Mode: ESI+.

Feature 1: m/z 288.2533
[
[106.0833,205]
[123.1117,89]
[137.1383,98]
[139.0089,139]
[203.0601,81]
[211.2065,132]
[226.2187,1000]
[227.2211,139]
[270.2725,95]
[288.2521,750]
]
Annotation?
Ion formula probably C16H34NO3+. This scan alone may not settle the call. RT = 323 s

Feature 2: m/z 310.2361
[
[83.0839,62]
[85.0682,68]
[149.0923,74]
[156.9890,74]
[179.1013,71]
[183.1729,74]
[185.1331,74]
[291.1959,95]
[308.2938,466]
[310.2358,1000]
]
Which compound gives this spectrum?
The ion is C16H33NNaO3+. Another ion of the same compound would help confirm this. RT = 324 s

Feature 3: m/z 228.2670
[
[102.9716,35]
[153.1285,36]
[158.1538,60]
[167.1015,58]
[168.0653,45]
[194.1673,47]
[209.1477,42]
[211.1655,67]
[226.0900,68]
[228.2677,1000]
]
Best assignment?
Ion formula probably C15H34N+. This scan alone may not settle the call. RT = 326 s

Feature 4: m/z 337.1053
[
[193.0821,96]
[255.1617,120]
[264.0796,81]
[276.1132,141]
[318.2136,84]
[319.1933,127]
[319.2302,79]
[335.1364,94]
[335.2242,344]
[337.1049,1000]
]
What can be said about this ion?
The ion is C18H18NaO5+. Another ion of the same compound would help confirm this. RT = 326 s

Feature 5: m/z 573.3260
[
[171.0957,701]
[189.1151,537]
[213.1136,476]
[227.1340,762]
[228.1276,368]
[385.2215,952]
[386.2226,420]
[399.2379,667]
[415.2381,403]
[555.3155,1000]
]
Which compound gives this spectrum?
Losses from the precursor: H2O to 555.3155. RT = 327 s

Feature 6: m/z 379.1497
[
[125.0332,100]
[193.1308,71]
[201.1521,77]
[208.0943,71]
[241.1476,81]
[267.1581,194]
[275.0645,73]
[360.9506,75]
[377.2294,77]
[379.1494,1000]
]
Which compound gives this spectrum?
Ion formula probably C21H24NaO5+. Another ion of the same compound would help confirm this. RT = 329 s

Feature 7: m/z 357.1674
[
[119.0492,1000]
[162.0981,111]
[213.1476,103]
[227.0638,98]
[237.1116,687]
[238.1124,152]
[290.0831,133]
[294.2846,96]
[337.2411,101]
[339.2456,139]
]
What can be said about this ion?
Ion formula probably C21H25O5+. This scan alone may not settle the call. (p = 0.70). RT = 329 s.
Peak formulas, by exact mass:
m/z 119.0492 C8H7O+
m/z 237.1116 C13H17O4+ (loss of C8H8O)
Ranked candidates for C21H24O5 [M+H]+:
COc1cc(O)c(CCC(C)C)c(O)c1C(=O)C=Cc1ccc(O)cc1 0.04
COc1cc(O)c(CCC(C)C)c2c1C(=O)CC(c1ccc(O)cc1)O2 (in silico) 0.03
COc1cc2c(c(O)c1CC=Cc1ccc(O)cc1)CC(C(C)(C)O)O2 0.03
other 0.90

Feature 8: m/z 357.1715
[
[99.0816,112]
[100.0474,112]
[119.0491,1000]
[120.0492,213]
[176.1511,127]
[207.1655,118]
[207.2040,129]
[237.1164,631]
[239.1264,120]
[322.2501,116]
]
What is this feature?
Ion formula probably C21H25O5+. This scan alone may not settle the call. RT = 330 s

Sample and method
Sample origin: Homo sapiens
Instrument: maXis
Preparation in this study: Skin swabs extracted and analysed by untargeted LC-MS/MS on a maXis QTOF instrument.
Clinical group: psoriasis
Material: skin swab
Study: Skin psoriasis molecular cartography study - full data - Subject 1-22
Keywords: Skin, Psoriasis
MassIVE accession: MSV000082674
